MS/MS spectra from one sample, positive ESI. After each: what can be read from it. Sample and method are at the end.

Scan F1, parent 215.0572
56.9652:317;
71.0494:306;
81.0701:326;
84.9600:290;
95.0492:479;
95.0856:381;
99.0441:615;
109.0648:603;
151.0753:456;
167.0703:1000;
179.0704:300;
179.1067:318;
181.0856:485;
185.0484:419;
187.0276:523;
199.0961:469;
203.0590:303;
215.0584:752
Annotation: Low-mass fragments fit 95.0856 C7H11+, 81.0701 C6H9+. Retention time: 45 s.

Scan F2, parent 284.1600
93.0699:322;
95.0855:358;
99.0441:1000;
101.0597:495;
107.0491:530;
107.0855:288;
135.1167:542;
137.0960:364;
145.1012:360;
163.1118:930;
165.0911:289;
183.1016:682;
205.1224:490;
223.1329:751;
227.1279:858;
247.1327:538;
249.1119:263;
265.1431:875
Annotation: Candidate ion formulas, none certain: C13H22N3O4+ (score 0.84, explains 96%). The first would be C13H21N3O4 as [M+H]+. If C13H22N3O4+: peaks explained: 227.1279 C12H19O4+, 183.1016 C10H15O3+, 165.0911 C10H13O2+, 163.1118 C11H15O+, 145.1012 C11H13+, 137.0960 C9H13O+, 135.1167 C10H15+, 107.0855 C8H11+, 107.0491 C7H7O+, 101.0597 C5H9O2+, 99.0441 C5H7O2+, 95.0855 C7H11+, 93.0699 C7H9+. Retention time: 152 s.

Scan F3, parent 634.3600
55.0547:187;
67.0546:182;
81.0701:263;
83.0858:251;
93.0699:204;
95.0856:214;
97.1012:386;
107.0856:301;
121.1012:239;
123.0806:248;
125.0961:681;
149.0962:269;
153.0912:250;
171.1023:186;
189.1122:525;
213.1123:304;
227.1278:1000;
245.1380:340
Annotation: Candidate ion formulas, none certain: C34H52NO10+ (score 0.18, explains 96%). Low-mass fragments fit 107.0856 C8H11+, 97.1012 C7H13+, 95.0856 C7H11+, 93.0699 C7H9+, 83.0858 C6H11+, 81.0701 C6H9+, 67.0546 C5H7+, 55.0547 C4H7+. Retention time: 197 s.

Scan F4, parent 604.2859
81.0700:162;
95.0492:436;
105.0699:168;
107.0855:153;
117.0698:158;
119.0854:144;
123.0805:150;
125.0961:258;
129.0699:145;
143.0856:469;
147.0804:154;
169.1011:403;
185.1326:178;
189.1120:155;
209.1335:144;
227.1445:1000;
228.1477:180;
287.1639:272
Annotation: Low-mass fragments fit 169.1011 C13H13+, 143.0856 C11H11+, 129.0699 C10H9+, 119.0854 C9H11+, 117.0698 C9H9+, 107.0855 C8H11+, 105.0699 C8H9+, 81.0700 C6H9+. Retention time: 201 s.

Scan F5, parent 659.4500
57.0705:173 C4H9+;
71.0858:292 C5H11+;
73.0287:200 C3H5O2+;
81.0700:176 C6H9+;
85.1014:164 C6H13+;
87.0442:320 C4H7O2+;
89.0598:1000;
93.0699:207 C7H9+;
95.0856:272 C7H11+;
107.0856:224 C8H11+;
109.1012:196 C8H13+;
121.0647:187 C8H9O+;
121.1012:165;
125.0960:211;
133.0859:478;
137.1323:183 C10H17+;
177.1125:177;
227.1264:216 C12H19O4+
Annotation: Tentative composition C39H63O8+. The call may need more than this one scan. Confidence 0.51. Retention time: 249 s.
Ranked candidates for C39H62O8 [M+H]+: 0.26 C=CC=CCCC1OC2CCC3(C)OC4C(O)CC5(C)OC(CCC=C(C)C(C)=CCO)C(C)CC5OC4CC3OC2CCC1(C)O; 0.74 none of these

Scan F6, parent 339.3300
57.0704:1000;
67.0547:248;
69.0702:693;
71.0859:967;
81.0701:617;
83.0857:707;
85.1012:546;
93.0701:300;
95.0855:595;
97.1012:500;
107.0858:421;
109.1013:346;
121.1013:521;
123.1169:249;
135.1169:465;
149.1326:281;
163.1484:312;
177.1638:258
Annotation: Low-mass fragments fit 135.1169 C10H15+, 123.1169 C9H15+, 109.1013 C8H13+, 107.0858 C8H11+, 97.1012 C7H13+, 95.0855 C7H11+, 93.0701 C7H9+, 85.1012 C6H13+, 83.0857 C6H11+, 81.0701 C6H9+, 71.0859 C5H11+, 69.0702 C5H9+, 67.0547 C5H7+, 57.0704 C4H9+. Retention time: 314 s.

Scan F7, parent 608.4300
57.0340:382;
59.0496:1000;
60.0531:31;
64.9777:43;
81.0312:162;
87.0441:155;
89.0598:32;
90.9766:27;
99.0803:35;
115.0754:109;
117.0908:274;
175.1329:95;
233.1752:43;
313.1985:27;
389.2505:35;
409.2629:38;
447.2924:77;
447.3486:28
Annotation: Low-mass fragments fit 87.0441 C4H7O2+, 59.0496 C3H7O+, 57.0340 C3H5O+. Retention time: 399 s.

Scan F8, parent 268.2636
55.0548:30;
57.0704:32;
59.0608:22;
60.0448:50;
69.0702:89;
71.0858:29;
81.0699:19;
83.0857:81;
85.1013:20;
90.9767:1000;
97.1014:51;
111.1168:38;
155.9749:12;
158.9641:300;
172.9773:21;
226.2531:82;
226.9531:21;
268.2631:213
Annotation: Tentative composition C17H34NO+. Some main peaks are unassigned, so the spectrum may be mixed. Retention time: 463 s.

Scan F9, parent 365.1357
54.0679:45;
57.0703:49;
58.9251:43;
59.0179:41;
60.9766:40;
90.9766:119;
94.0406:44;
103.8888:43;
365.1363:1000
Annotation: Ion formula C20H22NaO5+; adduct and structure open. Another ion of the same compound would help confirm this. Retention time: 540 s.

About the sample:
Source: Homo sapiens
Instrument: Q Exactive
Material: arm skin swab
Extract: ethanol-water (9:1)
Method: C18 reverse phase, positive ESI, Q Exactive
Time: day 7
Repository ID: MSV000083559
